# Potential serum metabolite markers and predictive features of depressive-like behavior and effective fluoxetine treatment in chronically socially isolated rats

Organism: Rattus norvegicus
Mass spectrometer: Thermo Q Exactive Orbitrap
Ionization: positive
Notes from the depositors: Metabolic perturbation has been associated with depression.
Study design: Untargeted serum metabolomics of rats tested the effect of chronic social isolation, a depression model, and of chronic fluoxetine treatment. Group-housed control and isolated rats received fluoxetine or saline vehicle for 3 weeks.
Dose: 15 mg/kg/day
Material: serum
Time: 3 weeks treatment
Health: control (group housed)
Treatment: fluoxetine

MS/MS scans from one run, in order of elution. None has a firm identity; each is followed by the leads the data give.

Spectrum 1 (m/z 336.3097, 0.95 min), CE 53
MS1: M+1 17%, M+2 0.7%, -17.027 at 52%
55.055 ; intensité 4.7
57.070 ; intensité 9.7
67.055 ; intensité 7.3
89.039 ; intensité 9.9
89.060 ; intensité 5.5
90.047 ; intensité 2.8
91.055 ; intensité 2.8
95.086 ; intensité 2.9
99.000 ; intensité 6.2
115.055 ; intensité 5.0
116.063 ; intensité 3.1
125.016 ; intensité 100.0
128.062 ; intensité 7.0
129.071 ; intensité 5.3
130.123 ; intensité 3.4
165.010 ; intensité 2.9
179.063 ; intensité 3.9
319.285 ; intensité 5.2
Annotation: Tentative composition C18H42NO4+. This spectrum alone may not be enough to confirm it. Some main peaks are unassigned, so the spectrum may be mixed.

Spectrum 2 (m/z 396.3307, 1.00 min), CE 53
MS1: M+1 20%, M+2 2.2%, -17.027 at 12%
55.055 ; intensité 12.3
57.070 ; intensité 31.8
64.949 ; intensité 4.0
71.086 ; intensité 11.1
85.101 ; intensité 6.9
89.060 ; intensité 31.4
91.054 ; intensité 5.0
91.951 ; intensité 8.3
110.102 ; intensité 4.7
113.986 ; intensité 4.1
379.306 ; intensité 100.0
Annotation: Ion C20H46NO6+, likely [M+NH4]+ of C20H42O6; structure open. Class: Organooxygen compounds. A better scan would help confirm this.
Fragment ions: 55.055 = C4H7+; 57.070 = C4H9+; 71.086 = C5H11+; 85.101 = C6H13+; 89.060 = C4H9O2+; 91.054 = C7H7+; 379.306 = C20H43O6+
Structure candidates for C20H42O6 [M+NH4]+, most likely first: 2-[2-[2-[2-(2-decoxyethoxy)ethoxy]ethoxy]ethoxy]ethanol, CCCCCCCCCCOCCOCCOCCOCCOCCO: 47%; CCCCC(C)CCCCOCCOCCOCCOCCOCCO: 6%; CCCCCCC(C)CCOCCOCCOCCOCCOCCO: 4%; CC(C)CCCCCCCOCCOCCOCCOCCOCCO: 3%; CCCCCC(C)CCCOCCOCCOCCOCCOCCO: 3%; not listed: 37%

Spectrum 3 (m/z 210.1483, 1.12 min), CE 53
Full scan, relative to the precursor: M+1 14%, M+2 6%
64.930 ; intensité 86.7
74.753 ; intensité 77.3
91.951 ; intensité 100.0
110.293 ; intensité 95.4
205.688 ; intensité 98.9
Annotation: Ion formula C12H20NO2+; adduct and structure open. A better scan would help confirm this. Some main peaks are unassigned, so the spectrum may be mixed.

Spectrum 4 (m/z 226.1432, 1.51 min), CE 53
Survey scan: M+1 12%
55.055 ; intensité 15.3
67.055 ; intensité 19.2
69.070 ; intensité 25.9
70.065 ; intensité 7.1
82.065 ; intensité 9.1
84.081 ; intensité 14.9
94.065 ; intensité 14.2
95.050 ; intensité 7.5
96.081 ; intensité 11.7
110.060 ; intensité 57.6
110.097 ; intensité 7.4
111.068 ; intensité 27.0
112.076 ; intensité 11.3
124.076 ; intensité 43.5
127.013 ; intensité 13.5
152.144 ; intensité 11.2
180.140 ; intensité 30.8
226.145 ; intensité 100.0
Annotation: Ion C12H20NO3+, likely [M+H]+ of C12H19NO3; structure open. Class: Carboxylic acids and derivatives.
Fragment ions: 55.055 = C4H7+; 67.055 = C5H7+; 69.070 = C5H9+; 70.065 = C4H8N+; 82.065 = C5H8N+; 84.081 = C5H10N+; 94.065 = C6H8N+; 95.050 = C6H7O+; 96.081 = C6H10N+; 110.060 = C6H8NO+; 110.097 = C7H12N+; 112.076 = C6H10NO+; 124.076 = C7H10NO+; 152.144 = C10H18N+; 180.140 = C11H18NO+; 226.145 = C12H20NO3+ (precursor)
Structure candidates for C12H19NO3 [M+H]+, most likely first: C=CC12CCC(=O)N1C(C(C)(C)C)OC2O: 10%; not listed: 90%

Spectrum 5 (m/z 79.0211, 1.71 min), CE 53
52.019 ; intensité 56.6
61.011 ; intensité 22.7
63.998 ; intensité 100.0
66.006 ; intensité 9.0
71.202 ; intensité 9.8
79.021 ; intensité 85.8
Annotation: Tentatively Dimethyl sulfoxide, C[S+](C)[O-] (C2H6OS, [M+H]+). The spectrum may be mixed.
Fragment ions: 61.011 = C2H5S+; 79.021 = C2H7OS+ (precursor)
Structure candidates for C2H6OS [M+H]+, most likely first: Dimethyl sulfoxide, C[S+](C)[O-]: 67%; 2-Mercaptoethanol, OCCS: 12%; CC[SH]=O: 3%; not listed: 18%

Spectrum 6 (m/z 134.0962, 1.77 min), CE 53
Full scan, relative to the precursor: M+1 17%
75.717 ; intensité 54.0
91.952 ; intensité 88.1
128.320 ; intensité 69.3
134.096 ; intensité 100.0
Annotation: Ion formula C9H12N+; adduct and structure open. May be an in-source fragment. Some main peaks are unassigned, so the spectrum may be mixed.

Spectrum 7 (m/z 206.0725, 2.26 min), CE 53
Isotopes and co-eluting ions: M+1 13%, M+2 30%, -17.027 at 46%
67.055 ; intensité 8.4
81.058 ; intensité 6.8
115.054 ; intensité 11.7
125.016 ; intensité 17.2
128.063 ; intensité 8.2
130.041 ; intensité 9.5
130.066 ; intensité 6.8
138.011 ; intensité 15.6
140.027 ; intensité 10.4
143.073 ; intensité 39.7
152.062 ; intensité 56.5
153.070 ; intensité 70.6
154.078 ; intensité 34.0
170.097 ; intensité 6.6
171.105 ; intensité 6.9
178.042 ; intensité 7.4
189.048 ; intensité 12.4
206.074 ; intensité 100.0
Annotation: Ion formula C12H13ClN+; adduct and structure open. This ion alone may not settle the call.
Fragment ions: 67.055 = C5H7+; 115.054 = C9H7+; 125.016 = C7H6Cl+; 128.063 = C10H8+•; 130.066 = C9H8N+; 138.011 = C7H5ClN+; 140.027 = C7H7ClN+; 143.073 = C10H9N+•; 154.078 = C12H10+•; 170.097 = C12H12N+; 178.042 = C10H9ClN+; 189.048 = C12H10Cl+; 206.074 = C12H13ClN+ (precursor)

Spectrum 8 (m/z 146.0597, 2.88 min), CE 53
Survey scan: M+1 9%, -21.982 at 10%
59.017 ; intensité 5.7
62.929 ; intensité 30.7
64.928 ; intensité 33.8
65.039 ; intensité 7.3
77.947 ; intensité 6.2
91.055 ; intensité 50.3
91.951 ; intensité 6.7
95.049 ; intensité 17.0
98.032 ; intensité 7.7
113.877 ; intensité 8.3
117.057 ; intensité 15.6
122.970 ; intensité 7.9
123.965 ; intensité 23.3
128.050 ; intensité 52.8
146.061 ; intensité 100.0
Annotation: Tentative composition C9H8NO+. This spectrum alone may not be enough to confirm it.

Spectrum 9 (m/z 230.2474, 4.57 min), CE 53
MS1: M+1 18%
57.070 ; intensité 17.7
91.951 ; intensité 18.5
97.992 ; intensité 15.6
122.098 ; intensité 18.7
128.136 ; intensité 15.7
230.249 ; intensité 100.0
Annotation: Tentative composition C14H32NO+.

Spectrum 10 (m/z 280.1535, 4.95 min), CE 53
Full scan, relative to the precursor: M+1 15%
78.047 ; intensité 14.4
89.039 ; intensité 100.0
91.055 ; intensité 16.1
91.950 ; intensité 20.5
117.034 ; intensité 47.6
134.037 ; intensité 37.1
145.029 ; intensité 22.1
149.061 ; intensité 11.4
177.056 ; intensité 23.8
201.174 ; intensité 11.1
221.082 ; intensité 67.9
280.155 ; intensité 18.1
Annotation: Tentatively Feruloylcholine, COc1cc(C=CC(=O)OCC[N+](C)(C)C)ccc1O (C15H22NO4, [M]+). Class: Cinnamic acids and derivatives.
Fragment ions: 78.047 = C6H6+•; 89.039 = C7H5+; 91.055 = C7H7+; 117.034 = C8H5O+; 134.037 = C8H6O2+•; 145.029 = C9H5O2+; 149.061 = C9H9O2+; 177.056 = C10H9O3+; 221.082 = C12H13O4+; 280.155 = C15H22NO4+ (precursor)
Structure candidates for C15H22NO4 [M]+, most likely first: Feruloylcholine, COc1cc(C=CC(=O)OCC[N+](C)(C)C)ccc1O: 56%; COc1ccc(C=CC(=O)OCC[N+](C)(C)C)cc1O: 4%; not listed: 40%

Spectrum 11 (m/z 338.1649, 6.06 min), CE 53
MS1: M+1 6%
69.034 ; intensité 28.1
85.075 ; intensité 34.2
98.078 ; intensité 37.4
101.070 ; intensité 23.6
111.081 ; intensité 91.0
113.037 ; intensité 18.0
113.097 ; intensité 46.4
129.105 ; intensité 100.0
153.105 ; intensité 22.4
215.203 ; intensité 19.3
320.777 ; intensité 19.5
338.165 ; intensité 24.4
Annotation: No annotation.

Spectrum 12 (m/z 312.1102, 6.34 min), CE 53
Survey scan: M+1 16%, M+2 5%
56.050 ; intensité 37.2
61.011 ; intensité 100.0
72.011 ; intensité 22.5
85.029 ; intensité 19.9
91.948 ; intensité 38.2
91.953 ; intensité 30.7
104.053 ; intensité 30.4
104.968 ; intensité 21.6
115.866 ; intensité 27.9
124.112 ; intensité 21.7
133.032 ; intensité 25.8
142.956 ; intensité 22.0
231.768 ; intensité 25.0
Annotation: Tentative composition C11H22NO7S+.
Fragment ions: 56.050 = C3H6N+; 61.011 = C2H5S+; 85.029 = C4H5O2+; 104.053 = C4H10NS+; 124.112 = C8H14N+; 133.032 = C5H9O2S+

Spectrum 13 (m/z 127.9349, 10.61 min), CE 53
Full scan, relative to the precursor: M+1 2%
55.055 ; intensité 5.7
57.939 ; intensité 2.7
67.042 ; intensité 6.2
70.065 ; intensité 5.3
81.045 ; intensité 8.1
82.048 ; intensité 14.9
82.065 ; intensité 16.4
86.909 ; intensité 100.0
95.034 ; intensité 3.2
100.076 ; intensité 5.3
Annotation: Unknown.

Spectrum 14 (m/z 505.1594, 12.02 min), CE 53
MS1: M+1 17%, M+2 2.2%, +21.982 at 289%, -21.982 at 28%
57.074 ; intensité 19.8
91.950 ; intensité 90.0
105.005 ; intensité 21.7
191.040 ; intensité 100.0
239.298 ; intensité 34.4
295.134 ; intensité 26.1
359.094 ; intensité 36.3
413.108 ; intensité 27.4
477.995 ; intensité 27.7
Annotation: Unknown.

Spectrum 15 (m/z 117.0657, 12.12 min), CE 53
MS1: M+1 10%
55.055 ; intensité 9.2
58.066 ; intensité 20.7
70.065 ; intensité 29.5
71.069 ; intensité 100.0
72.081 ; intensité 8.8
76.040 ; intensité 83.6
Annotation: Ion formula C4H9N2O2+; adduct and structure open.

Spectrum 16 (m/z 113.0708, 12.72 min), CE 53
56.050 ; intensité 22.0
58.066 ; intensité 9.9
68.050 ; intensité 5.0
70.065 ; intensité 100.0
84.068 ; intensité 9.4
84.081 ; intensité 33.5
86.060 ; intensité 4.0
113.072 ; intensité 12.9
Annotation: Ion C5H9N2O+, likely [M+H]+ of C5H8N2O; structure open. The spectrum may be mixed.
Fragment ions: 56.050 = C3H6N+; 58.066 = C3H8N+; 68.050 = C4H6N+; 70.065 = C4H8N+; 86.060 = C4H8NO+; 113.072 = C5H9N2O+ (precursor)

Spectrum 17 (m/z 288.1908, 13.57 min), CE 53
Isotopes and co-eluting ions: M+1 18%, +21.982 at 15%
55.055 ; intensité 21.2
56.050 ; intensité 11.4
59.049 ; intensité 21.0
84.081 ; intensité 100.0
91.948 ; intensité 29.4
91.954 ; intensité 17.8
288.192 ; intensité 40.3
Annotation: Tentative composition C13H26N3O4+. A better scan would help confirm this.
Fragment ions: 55.055 = C4H7+; 56.050 = C3H6N+; 59.049 = C3H7O+; 84.081 = C5H10N+; 288.192 = C13H26N3O4+ (precursor)
Structure candidates for C13H25N3O4 [M+H]+, most likely first: COCC(=O)NCC1OCC(NC2CCNCC2)C1O: 17%; not listed: 83%

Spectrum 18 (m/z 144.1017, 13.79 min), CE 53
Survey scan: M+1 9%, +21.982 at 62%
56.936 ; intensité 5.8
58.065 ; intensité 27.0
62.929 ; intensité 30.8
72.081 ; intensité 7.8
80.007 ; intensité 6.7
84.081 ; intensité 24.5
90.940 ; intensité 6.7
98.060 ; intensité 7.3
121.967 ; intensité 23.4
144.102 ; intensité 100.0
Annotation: Ion formula C7H14NO2+; adduct and structure open.

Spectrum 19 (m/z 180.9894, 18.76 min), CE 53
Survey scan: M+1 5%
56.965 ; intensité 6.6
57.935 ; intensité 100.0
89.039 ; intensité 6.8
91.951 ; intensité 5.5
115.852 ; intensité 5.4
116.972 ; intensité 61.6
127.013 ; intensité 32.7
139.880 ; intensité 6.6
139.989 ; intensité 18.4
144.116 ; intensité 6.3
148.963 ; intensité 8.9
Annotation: Reads as inorganic or metal-containing ion.

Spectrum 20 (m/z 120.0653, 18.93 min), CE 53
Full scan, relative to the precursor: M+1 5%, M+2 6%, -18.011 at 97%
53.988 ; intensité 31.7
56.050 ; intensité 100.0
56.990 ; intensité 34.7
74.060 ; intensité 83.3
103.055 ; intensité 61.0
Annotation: Ion C4H10NO3+, likely [M+H]+ of C4H9NO3; structure open.
Fragment ions: 56.050 = C3H6N+; 74.060 = C3H8NO+
Structure candidates for C4H9NO3 [M+H]+, most likely first: N-Methylserine, CNC(CO)C(=O)O: 7%; threonine, CC(O)C(N)C(=O)O: 5%; 2-(hydroxymethylamino)propanoic acid, CC(NCO)C(=O)O: 4%; not listed: 84%

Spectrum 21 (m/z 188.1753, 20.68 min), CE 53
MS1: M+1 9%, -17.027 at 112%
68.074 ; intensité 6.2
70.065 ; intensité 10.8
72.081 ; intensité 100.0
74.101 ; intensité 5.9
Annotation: Ion C9H22N3O+, likely [M+H]+ of C9H21N3O; structure open.
Fragment ions: 70.065 = C4H8N+; 72.081 = C4H10N+
Structure candidates for C9H21N3O [M+H]+, most likely first: N1-Acetylspermidine, CC(=O)NCCCNCCCCN: 27%; N8-Acetylspermidine, CC(=O)NCCCCNCCCN: 4%; not listed: 69%

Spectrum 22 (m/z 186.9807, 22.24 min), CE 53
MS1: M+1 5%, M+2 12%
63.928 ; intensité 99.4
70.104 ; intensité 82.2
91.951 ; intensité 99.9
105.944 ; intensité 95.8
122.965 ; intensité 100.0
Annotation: Reads as inorganic or metal-containing ion.

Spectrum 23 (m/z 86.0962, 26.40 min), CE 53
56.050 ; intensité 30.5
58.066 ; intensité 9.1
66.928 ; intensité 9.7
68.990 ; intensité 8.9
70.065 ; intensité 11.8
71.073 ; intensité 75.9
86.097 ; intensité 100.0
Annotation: Ion formula C5H12N+; adduct and structure open. A better scan would help confirm this.
Fragment ions: 56.050 = C3H6N+; 58.066 = C3H8N+; 70.065 = C4H8N+; 86.097 = C5H12N+ (precursor)

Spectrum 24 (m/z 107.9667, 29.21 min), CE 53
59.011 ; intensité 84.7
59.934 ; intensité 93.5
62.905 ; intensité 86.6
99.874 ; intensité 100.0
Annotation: Reads as inorganic or metal-containing ion. The spectrum may be mixed.

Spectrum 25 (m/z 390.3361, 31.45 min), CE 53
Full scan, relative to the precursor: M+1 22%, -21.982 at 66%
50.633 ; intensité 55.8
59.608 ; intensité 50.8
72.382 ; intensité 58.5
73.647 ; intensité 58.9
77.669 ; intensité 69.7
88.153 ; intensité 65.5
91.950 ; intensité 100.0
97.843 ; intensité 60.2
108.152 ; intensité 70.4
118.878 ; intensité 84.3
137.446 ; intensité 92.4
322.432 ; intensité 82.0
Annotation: Tentative composition C25H44NO2+. A better scan would help confirm this. Some main peaks are unassigned, so the spectrum may be mixed.

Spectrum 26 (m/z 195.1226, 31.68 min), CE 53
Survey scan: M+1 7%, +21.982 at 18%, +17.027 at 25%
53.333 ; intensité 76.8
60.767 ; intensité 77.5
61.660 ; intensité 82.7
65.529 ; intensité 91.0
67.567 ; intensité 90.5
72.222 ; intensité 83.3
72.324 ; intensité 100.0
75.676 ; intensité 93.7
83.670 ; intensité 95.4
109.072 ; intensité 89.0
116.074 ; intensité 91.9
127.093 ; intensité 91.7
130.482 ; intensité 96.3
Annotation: Tentative composition C8H19O5+. Some main peaks are unassigned, so the spectrum may be mixed.
